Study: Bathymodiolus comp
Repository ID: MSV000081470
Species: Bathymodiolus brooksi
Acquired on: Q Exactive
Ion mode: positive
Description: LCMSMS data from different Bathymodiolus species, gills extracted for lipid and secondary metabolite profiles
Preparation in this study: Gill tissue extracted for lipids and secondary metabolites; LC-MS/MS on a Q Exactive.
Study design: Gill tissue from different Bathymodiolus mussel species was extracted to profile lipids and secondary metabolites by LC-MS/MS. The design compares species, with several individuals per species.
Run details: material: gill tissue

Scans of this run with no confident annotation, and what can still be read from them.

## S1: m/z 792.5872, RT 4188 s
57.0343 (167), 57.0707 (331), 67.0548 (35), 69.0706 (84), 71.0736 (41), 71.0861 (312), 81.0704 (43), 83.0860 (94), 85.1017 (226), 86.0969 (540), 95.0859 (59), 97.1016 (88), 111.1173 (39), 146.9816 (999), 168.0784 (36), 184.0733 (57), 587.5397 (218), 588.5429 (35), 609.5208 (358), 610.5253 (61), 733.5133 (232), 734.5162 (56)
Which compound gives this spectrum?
Small ions: 97.1016 C7H13+, 95.0859 C7H11+, 86.0969 C5H12N+, 85.1017 C6H13+, 83.0860 C6H11+, 71.0861 C5H11+, 69.0706 C5H9+. Formula: undetermined. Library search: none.

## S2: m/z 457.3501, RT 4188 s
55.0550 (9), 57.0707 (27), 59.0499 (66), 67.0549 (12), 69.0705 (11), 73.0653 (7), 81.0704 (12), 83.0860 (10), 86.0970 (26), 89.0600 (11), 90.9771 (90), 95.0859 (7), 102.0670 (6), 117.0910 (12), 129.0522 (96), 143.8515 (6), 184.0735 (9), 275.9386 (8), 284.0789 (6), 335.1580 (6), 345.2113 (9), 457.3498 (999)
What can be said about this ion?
Small ions: 117.0910 C6H13O2+, 102.0670 C3H8N3O+, 95.0859 C7H11+, 89.0600 C4H9O2+, 86.0970 C5H12N+, 83.0860 C6H11+, 81.0704 C6H9+, 73.0653 C4H9O+, 69.0705 C5H9+, 67.0549 C5H7+. Formula: undetermined. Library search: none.

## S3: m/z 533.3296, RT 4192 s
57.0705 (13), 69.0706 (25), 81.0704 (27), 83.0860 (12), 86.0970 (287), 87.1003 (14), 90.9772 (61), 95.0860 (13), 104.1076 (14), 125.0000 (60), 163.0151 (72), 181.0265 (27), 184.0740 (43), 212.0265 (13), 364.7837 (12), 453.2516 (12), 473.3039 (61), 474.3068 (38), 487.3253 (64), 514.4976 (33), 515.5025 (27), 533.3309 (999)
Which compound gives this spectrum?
Losses from the precursor: CH2O2 to 487.3253. Small ions: 104.1076 C5H14NO+, 86.0970 C5H12N+, 81.0704 C6H9+, 69.0706 C5H9+. Formula: undetermined. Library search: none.

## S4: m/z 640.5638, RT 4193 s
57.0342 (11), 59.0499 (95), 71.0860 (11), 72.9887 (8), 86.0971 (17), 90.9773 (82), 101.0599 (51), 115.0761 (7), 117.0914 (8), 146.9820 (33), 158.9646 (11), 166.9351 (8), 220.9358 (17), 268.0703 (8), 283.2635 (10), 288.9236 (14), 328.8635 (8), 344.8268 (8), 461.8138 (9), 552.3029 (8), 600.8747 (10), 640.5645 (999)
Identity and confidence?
Small ions: 117.0914 C6H13O2+, 115.0761 C6H11O2+, 101.0599 C5H9O2+, 86.0971 C5H12N+, 71.0860 C5H11+. Commonly read as 86.0971 (leucine or isoleucine immonium), though other structures fit. Formula: undetermined. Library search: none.

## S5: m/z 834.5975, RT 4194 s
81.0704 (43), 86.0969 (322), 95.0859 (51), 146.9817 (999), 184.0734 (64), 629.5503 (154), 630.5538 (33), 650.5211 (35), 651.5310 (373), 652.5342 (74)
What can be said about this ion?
Ion C46H86NNaO8P+, likely [M+Na]+ of C46H86NO8P; structure open. Class: Glycerophospholipids. Confidence 0.81.
Peak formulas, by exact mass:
  146.9817 C2H5NaO4P+
  95.0859 C7H11+
  86.0969 C5H12N+
  81.0704 C6H9+

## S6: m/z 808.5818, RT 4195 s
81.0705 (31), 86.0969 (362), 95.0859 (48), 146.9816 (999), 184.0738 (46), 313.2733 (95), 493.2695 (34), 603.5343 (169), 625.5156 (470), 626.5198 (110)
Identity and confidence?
Ion C44H84NNaO8P+, likely [M+Na]+ of C44H84NO8P; structure open. Confidence 0.70.
Peak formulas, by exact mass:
  603.5343 C37H72NaO4+
  146.9816 C2H5NaO4P+
  95.0859 C7H11+
  86.0969 C5H12N+

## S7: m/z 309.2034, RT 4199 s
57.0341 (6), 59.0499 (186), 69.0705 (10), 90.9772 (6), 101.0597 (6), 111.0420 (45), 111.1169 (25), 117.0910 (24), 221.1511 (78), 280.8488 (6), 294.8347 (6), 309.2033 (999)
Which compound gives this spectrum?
[M+Na]+ of C16H30O4; best candidate, uncertain: 2,2,4-Trimethyl-1,3-pentadienol diisobutyrate, CC(C)C(=O)OCC(C)(C)C(OC(=O)C(C)C)C(C)C. Class: Carboxylic acids and derivatives. Confidence 0.68.
Peak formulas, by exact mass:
  309.2033 C16H30NaO4+ precursor
  221.1511 C12H22NaO2+ (C4H8O2 lost)
  117.0910 C6H13O2+
  111.1169 C8H15+
  111.0420 C4H8NaO2+
  69.0705 C5H9+
  59.0499 C3H7O+
Structure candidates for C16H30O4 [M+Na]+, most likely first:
  2,2,4-Trimethyl-1,3-pentadienol diisobutyrate, CC(C)C(=O)OCC(C)(C)C(OC(=O)C(C)C)C(C)C: 0.68
  (3-butanoyloxy-2,2,4-trimethylpentyl) butanoate, CCCC(=O)OCC(C)(C)C(OC(=O)CCC)C(C)C: 0.06
  2,4,4-trimethylpentane-1,3-diyl bis(2-methylpropanoate), CC(C)C(=O)OCC(C)C(OC(=O)C(C)C)C(C)(C)C: 0.06
  not listed: 0.20

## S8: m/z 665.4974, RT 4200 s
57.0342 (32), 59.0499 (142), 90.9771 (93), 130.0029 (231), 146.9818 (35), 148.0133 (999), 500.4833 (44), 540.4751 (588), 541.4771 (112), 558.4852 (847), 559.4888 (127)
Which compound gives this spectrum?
Ion C36H71N2NaO5P+, likely [M+Na]+ of C36H71N2O5P; structure open. This ion alone may not settle the call. Confidence 0.74.
Peak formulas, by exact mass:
  540.4751 C34H63NNaO2+
  500.4833 C34H62NO+
  148.0133 C2H8NNaO3P+
  59.0499 C3H7O+

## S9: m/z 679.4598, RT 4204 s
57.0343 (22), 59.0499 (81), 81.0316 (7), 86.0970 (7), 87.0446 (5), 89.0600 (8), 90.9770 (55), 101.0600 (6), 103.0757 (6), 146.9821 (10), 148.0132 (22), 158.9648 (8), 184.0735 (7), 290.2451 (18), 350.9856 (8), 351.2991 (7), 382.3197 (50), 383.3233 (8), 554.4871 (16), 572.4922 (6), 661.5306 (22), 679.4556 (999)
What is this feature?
Small ions: 103.0757 C5H11O2+, 101.0600 C5H9O2+, 89.0600 C4H9O2+, 87.0446 C4H7O2+, 86.0970 C5H12N+. Formula: undetermined. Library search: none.

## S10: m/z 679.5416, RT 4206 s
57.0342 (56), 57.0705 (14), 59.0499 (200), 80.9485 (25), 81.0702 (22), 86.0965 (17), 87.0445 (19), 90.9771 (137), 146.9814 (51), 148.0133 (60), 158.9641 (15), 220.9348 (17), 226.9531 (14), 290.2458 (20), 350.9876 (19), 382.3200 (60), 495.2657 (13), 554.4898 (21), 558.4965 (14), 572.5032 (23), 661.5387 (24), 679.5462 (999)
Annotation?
Small ions: 87.0445 C4H7O2+, 86.0965 C5H12N+, 81.0702 C6H9+, 57.0705 C4H9+, 57.0342 C3H5O+. Formula: undetermined. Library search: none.

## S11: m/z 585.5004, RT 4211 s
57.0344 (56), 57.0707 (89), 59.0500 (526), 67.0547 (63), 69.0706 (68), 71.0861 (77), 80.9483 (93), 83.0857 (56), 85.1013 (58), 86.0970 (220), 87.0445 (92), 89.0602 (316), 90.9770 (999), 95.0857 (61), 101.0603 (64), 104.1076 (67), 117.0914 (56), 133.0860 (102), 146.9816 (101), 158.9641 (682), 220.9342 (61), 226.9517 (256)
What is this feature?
Small ions: 133.0860 C6H13O3+, 117.0914 C6H13O2+, 104.1076 C5H14NO+, 101.0603 C5H9O2+, 95.0857 C7H11+, 89.0602 C4H9O2+, 87.0445 C4H7O2+, 86.0970 C5H12N+, 85.1013 C6H13+, 83.0857 C6H11+, 71.0861 C5H11+, 69.0706 C5H9+, 67.0547 C5H7+. Commonly read as 89.0602 (polyethylene glycol unit), though other structures fit. Formula: undetermined. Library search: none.

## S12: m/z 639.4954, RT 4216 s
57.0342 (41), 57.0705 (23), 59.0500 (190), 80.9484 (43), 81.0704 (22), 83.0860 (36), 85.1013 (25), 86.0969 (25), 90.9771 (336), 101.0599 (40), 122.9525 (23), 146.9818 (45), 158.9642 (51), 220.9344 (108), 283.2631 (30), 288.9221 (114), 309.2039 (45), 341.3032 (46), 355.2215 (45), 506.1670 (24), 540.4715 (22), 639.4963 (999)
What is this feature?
Small ions: 101.0599 C5H9O2+, 86.0969 C5H12N+, 85.1013 C6H13+, 83.0860 C6H11+, 81.0704 C6H9+, 57.0705 C4H9+. Formula: undetermined. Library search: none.

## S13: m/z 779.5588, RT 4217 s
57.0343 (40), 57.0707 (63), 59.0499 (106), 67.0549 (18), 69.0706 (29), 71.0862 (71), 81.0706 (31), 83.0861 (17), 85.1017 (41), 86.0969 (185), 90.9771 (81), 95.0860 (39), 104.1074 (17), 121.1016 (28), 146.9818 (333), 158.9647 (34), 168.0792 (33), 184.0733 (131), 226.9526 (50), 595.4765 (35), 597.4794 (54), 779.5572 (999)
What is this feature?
Small ions: 121.1016 C9H13+, 104.1074 C5H14NO+, 95.0860 C7H11+, 86.0969 C5H12N+, 85.1017 C6H13+, 83.0861 C6H11+, 81.0706 C6H9+, 71.0862 C5H11+, 69.0706 C5H9+, 67.0549 C5H7+. Formula: undetermined. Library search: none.

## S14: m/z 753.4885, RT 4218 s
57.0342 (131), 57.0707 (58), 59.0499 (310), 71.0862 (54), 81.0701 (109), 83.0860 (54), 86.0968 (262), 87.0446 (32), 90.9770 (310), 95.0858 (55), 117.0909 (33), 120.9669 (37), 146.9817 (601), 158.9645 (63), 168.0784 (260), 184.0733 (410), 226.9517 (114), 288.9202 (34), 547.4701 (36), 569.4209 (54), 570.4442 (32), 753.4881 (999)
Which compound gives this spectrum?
Small ions: 117.0909 C6H13O2+, 95.0858 C7H11+, 87.0446 C4H7O2+, 86.0968 C5H12N+, 83.0860 C6H11+, 81.0701 C6H9+, 71.0862 C5H11+. Formula: undetermined. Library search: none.

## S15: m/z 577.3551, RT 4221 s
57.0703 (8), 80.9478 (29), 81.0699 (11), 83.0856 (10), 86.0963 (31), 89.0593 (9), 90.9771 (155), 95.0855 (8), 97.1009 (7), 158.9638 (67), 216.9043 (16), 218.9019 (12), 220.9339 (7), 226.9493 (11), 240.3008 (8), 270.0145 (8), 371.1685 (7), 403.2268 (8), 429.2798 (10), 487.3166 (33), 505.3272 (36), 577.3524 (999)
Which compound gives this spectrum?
Small ions: 95.0855 C7H11+, 86.0963 C5H12N+, 83.0856 C6H11+, 81.0699 C6H9+, 57.0703 C4H9+. Commonly read as 86.0963 (leucine or isoleucine immonium), though other structures fit. Formula: undetermined. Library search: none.

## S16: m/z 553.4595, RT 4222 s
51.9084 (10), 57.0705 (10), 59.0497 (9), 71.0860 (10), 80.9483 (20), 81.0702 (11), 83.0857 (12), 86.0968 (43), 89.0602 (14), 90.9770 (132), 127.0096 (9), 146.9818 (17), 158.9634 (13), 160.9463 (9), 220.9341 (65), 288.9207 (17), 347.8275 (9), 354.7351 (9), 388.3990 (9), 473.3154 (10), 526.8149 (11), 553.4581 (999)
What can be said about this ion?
Small ions: 89.0602 C4H9O2+, 86.0968 C5H12N+, 83.0857 C6H11+, 81.0702 C6H9+, 71.0860 C5H11+, 59.0497 C3H7O+, 57.0705 C4H9+. Commonly read as 86.0968 (leucine or isoleucine immonium), though other structures fit. Formula: undetermined. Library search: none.

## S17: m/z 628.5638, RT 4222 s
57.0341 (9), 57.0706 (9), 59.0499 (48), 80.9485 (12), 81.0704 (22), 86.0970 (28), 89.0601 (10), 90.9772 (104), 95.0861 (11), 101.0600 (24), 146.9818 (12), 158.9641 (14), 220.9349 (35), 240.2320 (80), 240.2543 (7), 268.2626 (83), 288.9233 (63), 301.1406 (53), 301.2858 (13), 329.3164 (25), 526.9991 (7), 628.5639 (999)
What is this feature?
Small ions: 101.0600 C5H9O2+, 95.0861 C7H11+, 89.0601 C4H9O2+, 86.0970 C5H12N+, 81.0704 C6H9+, 57.0341 C3H5O+. Commonly read as 86.0970 (leucine or isoleucine immonium), though other structures fit. Formula: undetermined. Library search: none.

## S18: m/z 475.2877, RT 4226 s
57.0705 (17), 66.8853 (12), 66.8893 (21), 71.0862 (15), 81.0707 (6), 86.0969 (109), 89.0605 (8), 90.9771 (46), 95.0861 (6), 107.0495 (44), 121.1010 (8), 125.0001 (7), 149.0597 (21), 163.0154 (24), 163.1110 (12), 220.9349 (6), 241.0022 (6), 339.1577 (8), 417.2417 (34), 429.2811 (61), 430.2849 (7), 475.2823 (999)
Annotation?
Small ions: 107.0495 C7H7O+, 95.0861 C7H11+, 89.0605 C4H9O2+, 86.0969 C5H12N+, 71.0862 C5H11+, 57.0705 C4H9+. Formula: undetermined. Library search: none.

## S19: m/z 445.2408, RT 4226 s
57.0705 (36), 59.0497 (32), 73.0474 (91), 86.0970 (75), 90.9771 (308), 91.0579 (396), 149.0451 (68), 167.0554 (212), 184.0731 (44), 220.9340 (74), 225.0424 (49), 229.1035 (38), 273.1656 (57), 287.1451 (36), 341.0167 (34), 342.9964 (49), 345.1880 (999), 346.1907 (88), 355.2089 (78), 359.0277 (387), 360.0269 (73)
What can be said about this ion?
Small ions: 149.0451 C5H9O5+, 86.0970 C5H12N+. Formula: undetermined. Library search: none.

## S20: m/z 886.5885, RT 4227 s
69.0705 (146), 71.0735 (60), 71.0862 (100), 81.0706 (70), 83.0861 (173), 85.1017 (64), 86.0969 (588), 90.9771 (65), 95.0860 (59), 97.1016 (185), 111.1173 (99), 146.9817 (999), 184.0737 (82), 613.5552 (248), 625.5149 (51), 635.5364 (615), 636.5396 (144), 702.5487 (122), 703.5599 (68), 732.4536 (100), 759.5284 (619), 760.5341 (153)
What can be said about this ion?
Small ions: 111.1173 C8H15+, 97.1016 C7H13+, 95.0860 C7H11+, 86.0969 C5H12N+, 85.1017 C6H13+, 83.0861 C6H11+, 81.0706 C6H9+, 71.0862 C5H11+, 69.0705 C5H9+. Formula: undetermined. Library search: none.

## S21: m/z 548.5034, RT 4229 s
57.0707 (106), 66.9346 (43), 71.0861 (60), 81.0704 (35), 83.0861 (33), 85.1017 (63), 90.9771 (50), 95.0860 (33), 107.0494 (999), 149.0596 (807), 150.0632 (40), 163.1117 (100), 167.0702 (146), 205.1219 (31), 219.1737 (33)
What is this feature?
[M+NH4]+ of C35H62O3; probably Irganox 1076, CCCCCCCCCCCCCCCCCCOC(=O)CCc1cc(C(C)(C)C)c(O)c(C(C)(C)C)c1 or a near isomer. Class: Fatty Acyls. Confidence 0.82.
Peak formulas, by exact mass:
  167.0702 C9H11O3+
  163.1117 C11H15O+
  149.0596 C9H9O2+
  107.0494 C7H7O+
  85.1017 C6H13+
  71.0861 C5H11+
  57.0707 C4H9+
Structure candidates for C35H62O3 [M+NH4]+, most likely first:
  Irganox 1076, CCCCCCCCCCCCCCCCCCOC(=O)CCc1cc(C(C)(C)C)c(O)c(C(C)(C)C)c1: 0.82
  not listed: 0.18

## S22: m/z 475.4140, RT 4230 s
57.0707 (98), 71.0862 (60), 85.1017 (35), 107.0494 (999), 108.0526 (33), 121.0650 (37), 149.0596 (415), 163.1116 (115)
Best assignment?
Tentatively octadecyl 3-(3-tert-butyl-4-hydroxyphenyl)propanoate, CCCCCCCCCCCCCCCCCCOC(=O)CCc1ccc(O)c(C(C)(C)C)c1 or a related isomer (C31H54O3, [M+H]+). Confidence 0.51.
Peak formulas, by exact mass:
  163.1116 C11H15O+
  149.0596 C9H9O2+
  107.0494 C7H7O+
  71.0862 C5H11+
  57.0707 C4H9+
Structure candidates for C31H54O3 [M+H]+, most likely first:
  octadecyl 3-(3-tert-butyl-4-hydroxyphenyl)propanoate, CCCCCCCCCCCCCCCCCCOC(=O)CCc1ccc(O)c(C(C)(C)C)c1: 0.17
  tetradecyl 3-(3,5-ditert-butyl-4-hydroxyphenyl)propanoate, CCCCCCCCCCCCCCOC(=O)CCc1cc(C(C)(C)C)c(O)c(C(C)(C)C)c1: 0.05
  not listed: 0.78
